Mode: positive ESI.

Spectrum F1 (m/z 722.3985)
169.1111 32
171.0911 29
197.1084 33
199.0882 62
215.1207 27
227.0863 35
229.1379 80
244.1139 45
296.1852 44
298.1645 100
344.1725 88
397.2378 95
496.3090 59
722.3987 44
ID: Low-mass fragments fit 171.0911 C11H11N2+. Formula: undetermined. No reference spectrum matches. RT = 3.6 min

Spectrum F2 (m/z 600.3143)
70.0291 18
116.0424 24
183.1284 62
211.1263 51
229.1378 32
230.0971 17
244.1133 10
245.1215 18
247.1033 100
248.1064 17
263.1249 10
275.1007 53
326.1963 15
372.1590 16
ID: Low-mass fragments fit 70.0291 C3H4NO+. Formula: undetermined. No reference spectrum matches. RT = 3.6 min

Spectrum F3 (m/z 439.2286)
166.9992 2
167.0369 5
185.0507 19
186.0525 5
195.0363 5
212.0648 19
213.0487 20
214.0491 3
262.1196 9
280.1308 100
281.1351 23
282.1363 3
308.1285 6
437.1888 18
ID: Formula: undetermined. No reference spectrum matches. RT = 4.8 min

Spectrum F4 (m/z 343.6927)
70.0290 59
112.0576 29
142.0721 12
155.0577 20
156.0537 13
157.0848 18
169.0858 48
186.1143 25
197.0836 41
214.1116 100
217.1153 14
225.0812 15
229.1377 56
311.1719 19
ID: Low-mass fragments fit 70.0290 C3H4NO+. Formula: undetermined. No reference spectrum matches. RT = 3.0 min

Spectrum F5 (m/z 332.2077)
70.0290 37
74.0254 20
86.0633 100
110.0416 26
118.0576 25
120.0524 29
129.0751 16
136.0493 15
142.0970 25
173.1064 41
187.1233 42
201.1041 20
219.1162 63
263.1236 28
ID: Low-mass fragments fit 142.0970 C6H12N3O+, 70.0290 C3H4NO+. Formula: undetermined. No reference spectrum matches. RT = 2.5 min

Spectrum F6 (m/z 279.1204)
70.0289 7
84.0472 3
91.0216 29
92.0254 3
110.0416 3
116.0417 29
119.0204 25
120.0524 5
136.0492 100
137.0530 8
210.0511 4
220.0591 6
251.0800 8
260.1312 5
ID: Low-mass fragments fit 70.0289 C3H4NO+. Formula: undetermined. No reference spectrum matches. RT = 0.7 min

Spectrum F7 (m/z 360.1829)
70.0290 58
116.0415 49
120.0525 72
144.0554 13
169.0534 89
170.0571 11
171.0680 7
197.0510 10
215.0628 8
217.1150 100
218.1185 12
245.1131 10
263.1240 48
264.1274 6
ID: Low-mass fragments fit 144.0554 C8H6N3+, 70.0290 C3H4NO+. Formula: undetermined. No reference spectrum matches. RT = 2.6 min

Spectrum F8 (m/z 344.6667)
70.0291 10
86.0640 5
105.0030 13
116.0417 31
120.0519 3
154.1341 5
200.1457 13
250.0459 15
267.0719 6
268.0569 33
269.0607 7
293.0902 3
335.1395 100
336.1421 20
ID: Low-mass fragments fit 70.0291 C3H4NO+. Formula: undetermined. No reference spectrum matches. RT = 4.4 min

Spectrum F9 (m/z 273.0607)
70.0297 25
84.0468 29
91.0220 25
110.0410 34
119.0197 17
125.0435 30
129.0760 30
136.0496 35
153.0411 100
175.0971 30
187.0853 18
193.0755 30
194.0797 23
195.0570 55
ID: Formula: undetermined. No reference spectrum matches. RT = 0.3 min

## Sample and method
Study organism: Skin microbe isolates
MS platform: impact HD
Study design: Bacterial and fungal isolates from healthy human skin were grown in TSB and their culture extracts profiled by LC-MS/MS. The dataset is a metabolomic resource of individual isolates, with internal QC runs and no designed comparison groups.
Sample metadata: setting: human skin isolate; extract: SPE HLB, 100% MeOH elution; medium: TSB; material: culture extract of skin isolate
Title: Human Skin Microbiome Isolates
Accession: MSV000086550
